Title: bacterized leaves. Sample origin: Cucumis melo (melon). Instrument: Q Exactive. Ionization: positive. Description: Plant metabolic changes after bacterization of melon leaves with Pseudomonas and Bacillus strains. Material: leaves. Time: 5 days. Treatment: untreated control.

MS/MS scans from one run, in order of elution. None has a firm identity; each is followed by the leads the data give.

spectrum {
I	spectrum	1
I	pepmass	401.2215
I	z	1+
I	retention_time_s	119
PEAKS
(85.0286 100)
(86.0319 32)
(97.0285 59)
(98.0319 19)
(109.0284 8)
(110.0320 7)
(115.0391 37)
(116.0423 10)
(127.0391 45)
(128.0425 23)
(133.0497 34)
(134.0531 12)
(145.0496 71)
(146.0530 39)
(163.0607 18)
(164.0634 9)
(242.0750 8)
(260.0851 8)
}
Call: Likely formula C16H30O10 ([M+NH4]+, ion C16H34NO10+). The selected precursor is its M+1 isotope peak.

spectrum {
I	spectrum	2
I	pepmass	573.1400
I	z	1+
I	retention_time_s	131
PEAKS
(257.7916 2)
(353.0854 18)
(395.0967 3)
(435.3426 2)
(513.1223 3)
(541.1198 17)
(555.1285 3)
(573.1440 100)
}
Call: Best ion formula, uncertain: C22H30NaO16+. This scan alone may not settle the call.

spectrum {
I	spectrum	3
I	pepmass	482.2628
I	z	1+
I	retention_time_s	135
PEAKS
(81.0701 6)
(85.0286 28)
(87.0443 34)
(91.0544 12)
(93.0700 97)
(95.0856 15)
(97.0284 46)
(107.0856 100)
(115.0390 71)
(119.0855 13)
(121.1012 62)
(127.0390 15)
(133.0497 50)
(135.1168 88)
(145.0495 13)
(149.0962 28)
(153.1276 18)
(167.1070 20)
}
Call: Low-mass fragments fit 153.1276 C10H17O+, 149.0962 C10H13O+, 135.1168 C10H15+, 127.0390 C6H7O3+, 121.1012 C9H13+, 119.0855 C9H11+, 115.0390 C5H7O3+, 107.0856 C8H11+, 97.0284 C5H5O2+, 95.0856 C7H11+, 93.0700 C7H9+, 91.0544 C7H7+, 87.0443 C4H7O2+, 85.0286 C4H5O2+, 81.0701 C6H9+.

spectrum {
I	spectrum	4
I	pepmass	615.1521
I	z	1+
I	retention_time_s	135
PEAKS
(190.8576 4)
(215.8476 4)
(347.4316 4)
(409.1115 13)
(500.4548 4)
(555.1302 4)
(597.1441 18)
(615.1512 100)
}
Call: Best ion formula, uncertain: C24H32NaO17+. This scan alone may not settle the call.
Annotated peaks: m/z 615.1512 C24H32NaO17+ (precursor); m/z 597.1441 C24H30NaO16+; m/z 555.1302 C22H28NaO15+

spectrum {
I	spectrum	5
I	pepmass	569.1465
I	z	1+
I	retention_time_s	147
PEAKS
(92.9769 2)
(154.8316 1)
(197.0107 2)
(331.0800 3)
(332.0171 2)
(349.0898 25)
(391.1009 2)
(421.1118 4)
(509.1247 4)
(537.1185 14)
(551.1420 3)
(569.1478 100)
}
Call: Neutral losses: CH4O to 537.1185, C2H4O2 to 509.1247.

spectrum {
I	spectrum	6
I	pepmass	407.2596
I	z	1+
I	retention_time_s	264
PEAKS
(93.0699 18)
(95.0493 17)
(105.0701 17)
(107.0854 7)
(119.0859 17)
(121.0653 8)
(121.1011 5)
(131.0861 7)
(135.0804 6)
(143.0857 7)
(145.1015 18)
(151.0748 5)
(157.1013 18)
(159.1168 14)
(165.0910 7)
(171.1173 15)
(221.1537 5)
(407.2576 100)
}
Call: Best ion formula, uncertain: C27H35O3+.
Annotated peaks: m/z 407.2576 C27H35O3+ (precursor); m/z 221.1537 C14H21O2+; m/z 171.1173 C13H15+; m/z 165.0910 C10H13O2+; m/z 159.1168 C12H15+; m/z 157.1013 C12H13+; m/z 151.0748 C9H11O2+; m/z 145.1015 C11H13+; m/z 143.0857 C11H11+; m/z 135.0804 C9H11O+; m/z 131.0861 C10H11+; m/z 121.1011 C9H13+; m/z 121.0653 C8H9O+; m/z 119.0859 C9H11+; m/z 107.0854 C8H11+; m/z 105.0701 C8H9+; m/z 95.0493 C6H7O+; m/z 93.0699 C7H9+

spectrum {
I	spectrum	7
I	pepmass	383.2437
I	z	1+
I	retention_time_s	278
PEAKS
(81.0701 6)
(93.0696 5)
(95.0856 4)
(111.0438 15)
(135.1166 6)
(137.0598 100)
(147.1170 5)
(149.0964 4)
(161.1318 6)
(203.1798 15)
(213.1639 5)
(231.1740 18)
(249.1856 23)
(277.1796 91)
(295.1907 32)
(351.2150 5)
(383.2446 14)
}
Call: Likely formula C21H34O6 ([M+H]+, ion C21H35O6+).
Annotated peaks: m/z 383.2446 C21H35O6+ (precursor); m/z 295.1907 C17H27O4+; m/z 277.1796 C17H25O3+; m/z 249.1856 C16H25O2+; m/z 231.1740 C16H23O+; m/z 203.1798 C15H23+; m/z 161.1318 C12H17+; m/z 149.0964 C10H13O+; m/z 147.1170 C11H15+; m/z 137.0598 C8H9O2+; m/z 135.1166 C10H15+; m/z 111.0438 C6H7O2+; m/z 95.0856 C7H11+; m/z 93.0696 C7H9+; m/z 81.0701 C6H9+

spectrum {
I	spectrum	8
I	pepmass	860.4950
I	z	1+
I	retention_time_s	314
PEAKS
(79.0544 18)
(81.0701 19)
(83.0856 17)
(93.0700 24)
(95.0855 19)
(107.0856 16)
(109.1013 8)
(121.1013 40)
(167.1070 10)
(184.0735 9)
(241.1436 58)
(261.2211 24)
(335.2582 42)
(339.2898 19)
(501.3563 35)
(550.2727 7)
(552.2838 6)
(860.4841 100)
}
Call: Low-mass fragments fit 121.1013 C9H13+, 109.1013 C8H13+, 107.0856 C8H11+, 95.0855 C7H11+, 93.0700 C7H9+, 83.0856 C6H11+, 81.0701 C6H9+, 79.0544 C6H7+.

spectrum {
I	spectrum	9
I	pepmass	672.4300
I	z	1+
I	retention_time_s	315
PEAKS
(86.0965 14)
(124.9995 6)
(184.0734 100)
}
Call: Candidate ion formulas, none certain: C33H63NNaO11+, score 0.10. Low-mass fragments fit 86.0965 C5H12N+.

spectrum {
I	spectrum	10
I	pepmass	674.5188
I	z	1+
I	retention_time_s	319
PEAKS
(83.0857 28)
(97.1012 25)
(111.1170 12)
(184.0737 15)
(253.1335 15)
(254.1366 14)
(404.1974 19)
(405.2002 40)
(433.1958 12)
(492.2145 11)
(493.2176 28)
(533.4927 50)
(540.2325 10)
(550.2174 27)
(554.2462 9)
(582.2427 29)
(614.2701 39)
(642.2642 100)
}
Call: Low-mass fragments fit 111.1170 C8H15+, 97.1012 C7H13+, 83.0857 C6H11+.

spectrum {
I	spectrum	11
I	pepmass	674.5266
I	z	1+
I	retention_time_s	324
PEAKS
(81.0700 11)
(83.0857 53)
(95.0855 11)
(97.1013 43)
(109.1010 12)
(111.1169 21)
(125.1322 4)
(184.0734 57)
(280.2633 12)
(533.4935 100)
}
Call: Candidate ion formulas, none certain: C41H73NO4P+, score 0.20. Low-mass fragments fit 111.1169 C8H15+, 109.1010 C8H13+, 97.1013 C7H13+, 95.0855 C7H11+, 83.0857 C6H11+, 81.0700 C6H9+.

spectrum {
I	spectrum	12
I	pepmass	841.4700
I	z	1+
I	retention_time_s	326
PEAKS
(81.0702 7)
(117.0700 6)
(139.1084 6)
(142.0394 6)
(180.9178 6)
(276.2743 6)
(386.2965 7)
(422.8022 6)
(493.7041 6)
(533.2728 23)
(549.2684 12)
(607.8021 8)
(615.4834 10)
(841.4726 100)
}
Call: Low-mass fragments fit 117.0700 C9H9+, 81.0702 C6H9+.

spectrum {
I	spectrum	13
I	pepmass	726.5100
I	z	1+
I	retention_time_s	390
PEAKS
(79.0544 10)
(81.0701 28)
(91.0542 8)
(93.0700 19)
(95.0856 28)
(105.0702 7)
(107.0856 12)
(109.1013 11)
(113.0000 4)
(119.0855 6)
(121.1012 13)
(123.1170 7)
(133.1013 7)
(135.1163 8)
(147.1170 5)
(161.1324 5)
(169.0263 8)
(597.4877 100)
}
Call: [M+NH4]+ of C40H69O8P; a weak lead is CCC=CCC=CCC=CCCCCCCCC(=O)OC(COC(=O)CCCCCCCC=CCC=CCCCCC)COP(=O)(O)OC or something close to it. Likely class: Glycerophospholipids.
Annotated peaks: m/z 169.0263 C4H10O5P+; m/z 161.1324 C12H17+; m/z 147.1170 C11H15+; m/z 135.1163 C10H15+; m/z 133.1013 C10H13+; m/z 123.1170 C9H15+; m/z 121.1012 C9H13+; m/z 119.0855 C9H11+; m/z 113.0000 CH6O4P+; m/z 109.1013 C8H13+; m/z 107.0856 C8H11+; m/z 105.0702 C8H9+; m/z 95.0856 C7H11+; m/z 93.0700 C7H9+; m/z 91.0542 C7H7+; m/z 81.0701 C6H9+; m/z 79.0544 C6H7+
Chance of each structure for C40H69O8P [M+NH4]+: 0.66 CCC=CCC=CCC=CCCCCCCCC(=O)OC(COC(=O)CCCCCCCC=CCC=CCCCCC)COP(=O)(O)OC; 0.04 CCC=CCC=CCC=CCCCCCCCCCC(=O)OC(COC(=O)CCCCCCCC=CCC=CCCC)COP(=O)(O)OC; 0.30 none of these

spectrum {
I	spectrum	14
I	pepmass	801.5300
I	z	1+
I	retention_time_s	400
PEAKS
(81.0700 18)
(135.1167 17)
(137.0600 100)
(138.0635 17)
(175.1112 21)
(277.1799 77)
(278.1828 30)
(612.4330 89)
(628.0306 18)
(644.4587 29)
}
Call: Low-mass fragments fit 135.1167 C10H15+, 81.0700 C6H9+.

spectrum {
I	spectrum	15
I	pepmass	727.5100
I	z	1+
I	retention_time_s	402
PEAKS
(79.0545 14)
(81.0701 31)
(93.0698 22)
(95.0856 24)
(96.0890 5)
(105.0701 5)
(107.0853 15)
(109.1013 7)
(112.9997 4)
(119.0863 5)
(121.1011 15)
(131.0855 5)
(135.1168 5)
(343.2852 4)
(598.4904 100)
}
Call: Candidate ion formulas, none certain: C39H71N2O10+, score 0.29. Low-mass fragments fit 121.1011 C9H13+, 109.1013 C8H13+, 107.0853 C8H11+, 95.0856 C7H11+, 93.0698 C7H9+, 81.0701 C6H9+, 79.0545 C6H7+.
